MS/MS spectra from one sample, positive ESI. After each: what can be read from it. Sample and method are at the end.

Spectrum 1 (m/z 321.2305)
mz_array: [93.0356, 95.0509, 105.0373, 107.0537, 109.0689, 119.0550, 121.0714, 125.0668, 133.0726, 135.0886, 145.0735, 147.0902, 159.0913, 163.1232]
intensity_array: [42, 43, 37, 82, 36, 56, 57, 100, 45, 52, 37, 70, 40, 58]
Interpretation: By mass alone: 163.1232 C10H15N2+. Observed at 2.9 min.

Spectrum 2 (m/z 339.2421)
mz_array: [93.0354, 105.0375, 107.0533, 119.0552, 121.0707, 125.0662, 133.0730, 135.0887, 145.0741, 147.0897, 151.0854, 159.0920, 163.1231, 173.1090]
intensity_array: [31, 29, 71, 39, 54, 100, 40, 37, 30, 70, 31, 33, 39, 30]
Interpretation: By mass alone: 163.1231 C10H15N2+. Observed at 2.9 min.

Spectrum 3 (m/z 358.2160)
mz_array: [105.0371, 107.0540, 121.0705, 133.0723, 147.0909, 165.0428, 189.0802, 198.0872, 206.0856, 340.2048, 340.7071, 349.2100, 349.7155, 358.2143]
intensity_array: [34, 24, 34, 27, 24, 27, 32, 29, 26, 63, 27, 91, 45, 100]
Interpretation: Losses from the precursor: H2O to 340.2048. Observed at 2.9 min.

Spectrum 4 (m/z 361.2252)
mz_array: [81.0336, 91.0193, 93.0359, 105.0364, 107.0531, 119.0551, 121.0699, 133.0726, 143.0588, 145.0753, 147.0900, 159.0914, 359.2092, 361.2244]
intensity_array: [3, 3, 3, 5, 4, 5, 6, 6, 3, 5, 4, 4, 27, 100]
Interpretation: By mass alone: 81.0336 C5H5O+. Observed at 2.9 min.

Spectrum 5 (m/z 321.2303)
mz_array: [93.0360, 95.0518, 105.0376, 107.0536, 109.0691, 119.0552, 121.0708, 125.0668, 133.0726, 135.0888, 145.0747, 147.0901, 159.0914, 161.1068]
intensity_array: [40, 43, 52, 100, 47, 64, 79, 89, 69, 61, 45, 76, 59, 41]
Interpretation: Not annotated. Observed at 2.9 min.

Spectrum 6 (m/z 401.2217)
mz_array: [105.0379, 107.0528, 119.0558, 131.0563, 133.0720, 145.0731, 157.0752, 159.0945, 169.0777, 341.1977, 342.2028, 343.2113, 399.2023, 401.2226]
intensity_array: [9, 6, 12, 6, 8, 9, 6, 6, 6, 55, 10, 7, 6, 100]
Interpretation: No confident match or formula. Observed at 3.0 min.

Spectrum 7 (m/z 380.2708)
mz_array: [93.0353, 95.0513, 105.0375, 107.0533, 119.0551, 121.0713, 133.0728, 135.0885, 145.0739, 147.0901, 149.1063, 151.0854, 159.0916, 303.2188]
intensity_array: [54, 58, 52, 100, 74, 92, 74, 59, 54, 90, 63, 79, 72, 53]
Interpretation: No annotation. Observed at 3.0 min.

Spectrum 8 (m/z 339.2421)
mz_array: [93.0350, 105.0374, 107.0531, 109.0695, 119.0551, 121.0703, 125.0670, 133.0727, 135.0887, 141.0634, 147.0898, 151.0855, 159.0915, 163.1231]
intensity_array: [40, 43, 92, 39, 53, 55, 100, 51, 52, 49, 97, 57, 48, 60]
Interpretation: By mass alone: 163.1231 C10H15N2+. Observed at 3.0 min.

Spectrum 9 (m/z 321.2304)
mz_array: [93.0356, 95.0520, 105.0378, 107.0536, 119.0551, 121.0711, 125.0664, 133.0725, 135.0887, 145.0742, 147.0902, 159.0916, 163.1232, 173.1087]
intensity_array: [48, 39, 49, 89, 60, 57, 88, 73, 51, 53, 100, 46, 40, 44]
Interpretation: By mass alone: 163.1232 C10H15N2+. Observed at 3.0 min.

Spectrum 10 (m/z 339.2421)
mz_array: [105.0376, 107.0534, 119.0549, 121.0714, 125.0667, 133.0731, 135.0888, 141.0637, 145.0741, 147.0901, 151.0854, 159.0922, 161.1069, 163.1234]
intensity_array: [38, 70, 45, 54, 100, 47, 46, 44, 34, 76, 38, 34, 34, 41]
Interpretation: By mass alone: 163.1234 C10H15N2+. Observed at 3.0 min.

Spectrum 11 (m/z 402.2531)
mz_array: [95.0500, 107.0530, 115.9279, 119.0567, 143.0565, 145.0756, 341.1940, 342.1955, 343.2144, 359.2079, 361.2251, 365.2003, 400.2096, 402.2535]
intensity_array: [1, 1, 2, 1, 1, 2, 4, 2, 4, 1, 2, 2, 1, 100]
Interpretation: Unknown. Observed at 3.0 min.

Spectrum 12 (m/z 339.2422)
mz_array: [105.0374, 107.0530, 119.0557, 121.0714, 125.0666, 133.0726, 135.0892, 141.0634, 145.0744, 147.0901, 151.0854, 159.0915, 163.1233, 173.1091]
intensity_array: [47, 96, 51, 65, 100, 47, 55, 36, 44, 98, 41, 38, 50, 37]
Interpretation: By mass alone: 163.1233 C10H15N2+. Observed at 3.0 min.

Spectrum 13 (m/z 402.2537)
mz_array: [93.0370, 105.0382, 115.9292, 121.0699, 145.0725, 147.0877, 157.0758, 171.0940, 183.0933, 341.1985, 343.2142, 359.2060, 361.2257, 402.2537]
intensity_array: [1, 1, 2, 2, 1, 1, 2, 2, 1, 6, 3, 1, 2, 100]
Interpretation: By mass alone: 157.0758 C10H9N2+. Observed at 3.0 min.

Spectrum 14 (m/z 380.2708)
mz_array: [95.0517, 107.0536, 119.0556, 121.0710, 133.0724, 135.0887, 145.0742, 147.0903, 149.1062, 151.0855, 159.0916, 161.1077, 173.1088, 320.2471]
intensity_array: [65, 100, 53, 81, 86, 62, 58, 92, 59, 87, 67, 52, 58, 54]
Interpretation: No annotation. Observed at 3.1 min.

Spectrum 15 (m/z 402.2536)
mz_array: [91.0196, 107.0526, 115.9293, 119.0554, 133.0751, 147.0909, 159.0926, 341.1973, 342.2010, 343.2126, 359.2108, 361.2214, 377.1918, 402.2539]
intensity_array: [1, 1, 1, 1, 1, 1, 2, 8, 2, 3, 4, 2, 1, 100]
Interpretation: Unassigned. Observed at 3.1 min.

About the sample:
Species: Sarcophyton glaucum
MS platform: maXis
Extract: dichloromethane-methanol (1:1)
Material: soft coral tissue, dried
Genotype: clade D
Latitude and longitude as deposited: 7.34 N, 134.43 E
Method: C18 reverse phase, ESI positive, maXis
Study: Sarcophyton coral samples from Palau
Accession: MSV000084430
